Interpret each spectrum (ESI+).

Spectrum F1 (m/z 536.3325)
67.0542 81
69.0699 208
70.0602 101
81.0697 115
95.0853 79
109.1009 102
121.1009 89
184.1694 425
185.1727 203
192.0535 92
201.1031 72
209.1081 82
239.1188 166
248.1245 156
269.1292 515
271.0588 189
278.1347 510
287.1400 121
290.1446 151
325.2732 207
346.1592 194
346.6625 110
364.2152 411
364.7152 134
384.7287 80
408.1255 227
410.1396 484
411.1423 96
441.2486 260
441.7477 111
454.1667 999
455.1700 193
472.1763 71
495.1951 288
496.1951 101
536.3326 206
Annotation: Low-mass fragments fit 109.1009 C8H13+, 81.0697 C6H9+, 69.0699 C5H9+. No formula scored well. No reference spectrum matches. Retention 7.4 min.

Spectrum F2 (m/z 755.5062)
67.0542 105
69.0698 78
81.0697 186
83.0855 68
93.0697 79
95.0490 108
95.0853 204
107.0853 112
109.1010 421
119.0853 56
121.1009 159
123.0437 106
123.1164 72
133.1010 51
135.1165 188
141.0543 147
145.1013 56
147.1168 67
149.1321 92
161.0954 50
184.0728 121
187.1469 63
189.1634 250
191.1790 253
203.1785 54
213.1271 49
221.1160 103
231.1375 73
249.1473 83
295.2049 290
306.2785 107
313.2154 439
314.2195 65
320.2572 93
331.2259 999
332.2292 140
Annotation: Low-mass fragments fit 135.1165 C10H15+, 109.1010 C8H13+, 95.0853 C7H11+. No formula scored well. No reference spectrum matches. Retention 9.8 min.

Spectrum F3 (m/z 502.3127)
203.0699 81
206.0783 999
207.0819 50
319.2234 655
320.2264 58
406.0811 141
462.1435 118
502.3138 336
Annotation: Best ion formula, uncertain: C27H45NNaO6+. Retention 5.7 min.

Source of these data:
Species: Alternaria
MS platform: Q Exactive
Material: fungal culture extract
Method: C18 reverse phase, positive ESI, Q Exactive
Time: 3 weeks
Extract: ethyl acetate
Dataset: Chemical and Genetic Fungal Diversity
